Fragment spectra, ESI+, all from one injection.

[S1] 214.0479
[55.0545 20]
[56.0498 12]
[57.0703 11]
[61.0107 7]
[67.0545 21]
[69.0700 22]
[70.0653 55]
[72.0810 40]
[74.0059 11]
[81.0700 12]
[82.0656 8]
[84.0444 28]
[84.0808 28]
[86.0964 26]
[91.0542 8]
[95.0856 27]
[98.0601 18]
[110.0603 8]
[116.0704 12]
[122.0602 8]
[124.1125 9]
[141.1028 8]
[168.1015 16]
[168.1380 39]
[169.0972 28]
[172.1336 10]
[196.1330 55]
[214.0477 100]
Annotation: Precursor loses H3PO4 to 116.0704. By mass alone: 122.0602 C7H8NO+, 116.0704 C5H10NO2+, 110.0603 C6H8NO+, 91.0542 C7H7+, 84.0444 C4H6NO+, 72.0810 C4H10N+, 70.0653 C4H8N+, 67.0545 C5H7+, 57.0703 C4H9+, 56.0498 C3H6N+, 55.0545 C4H7+. Possible markers: 91.0542 (benzyl or tropylium), 84.0444 (glutamate or glutamine fragment), 70.0653 (proline immonium). Observed at 2.4 min.

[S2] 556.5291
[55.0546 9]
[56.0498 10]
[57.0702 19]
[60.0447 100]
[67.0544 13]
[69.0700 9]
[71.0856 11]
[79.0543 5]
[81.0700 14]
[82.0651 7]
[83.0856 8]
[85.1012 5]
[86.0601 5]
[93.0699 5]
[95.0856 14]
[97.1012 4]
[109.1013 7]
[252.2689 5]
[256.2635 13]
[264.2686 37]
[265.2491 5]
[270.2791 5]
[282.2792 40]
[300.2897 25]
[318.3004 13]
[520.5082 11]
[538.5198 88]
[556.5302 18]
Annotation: Probably Cer 34:0;O3, C34H69NO4, as [M+H]+. Estimated probability 0.71. Observed at 3.7 min.
Peaks: 556.5302 precursor; 538.5198 C34H68NO3+ (loss of H2O); 520.5082 C34H66NO2+ (loss of 2 H2O); 318.3004 C18H40NO3+; 300.2897 C18H38NO2+; 282.2792 C18H36NO+; 270.2791 C17H36NO+; 264.2686 C18H34N+; 256.2635 C16H34NO+; 252.2689 C17H34N+; 109.1013 C8H13+; 97.1012 C7H13+; 95.0856 C7H11+; 93.0699 C7H9+; 86.0601 C4H8NO+; 85.1012 C6H13+; 83.0856 C6H11+; 82.0651 C5H8N+; 81.0700 C6H9+; 79.0543 C6H7+; 71.0856 C5H11+; 69.0700 C5H9+; 67.0544 C5H7+; 60.0447 C2H6NO+; 57.0702 C4H9+; 56.0498 C3H6N+; 55.0546 C4H7+

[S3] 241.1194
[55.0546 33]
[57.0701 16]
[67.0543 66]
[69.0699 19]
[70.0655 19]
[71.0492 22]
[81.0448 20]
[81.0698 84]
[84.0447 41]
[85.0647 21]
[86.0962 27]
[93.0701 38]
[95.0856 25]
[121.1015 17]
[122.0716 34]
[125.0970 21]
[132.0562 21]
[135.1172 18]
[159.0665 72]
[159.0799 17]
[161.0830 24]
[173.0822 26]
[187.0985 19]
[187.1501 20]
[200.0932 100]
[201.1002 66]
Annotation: Ion formula probably C12H13N6+. A better scan would help confirm this. Estimated probability 0.73. Observed at 5.2 min.
Peaks: 201.1002 C10H11N5+•; 200.0932 C10H10N5+ (loss of C2H3N); 187.0985 C10H11N4+ (loss of C2H2N2); 173.0822 C9H9N4+ (loss of C3H4N2); 161.0830 C8H9N4+ (loss of C4H4N2); 159.0799 C9H9N3+•; 159.0665 C8H7N4+ (loss of C4H6N2); 132.0562 C7H6N3+ (loss of C5H7N3); 122.0716 C6H8N3+ (loss of C6H5N3); 93.0701 C7H9+ (loss of C5H4N6); 81.0698 C6H9+ (loss of C6H4N6); 81.0448 C4H5N2+ (loss of C8H8N4); 70.0655 C4H8N+ (loss of C8H5N5); 69.0699 C5H9+ (loss of C7H4N6); 67.0543 C5H7+ (loss of C7H6N6); 57.0701 C4H9+ (loss of C8H4N6); 55.0546 C4H7+ (loss of C8H6N6)

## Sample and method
Organism: Mus musculus
Acquired on: Q Exactive
Setting: 2.5 cm from anus
Time: 89 days post infection
Health: Chagas disease
Material: large intestine tissue
Method: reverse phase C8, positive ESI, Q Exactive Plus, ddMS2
Treatment: Trypanosoma cruzi infection
Dataset: Mice GIMap Large-Intestine Positive
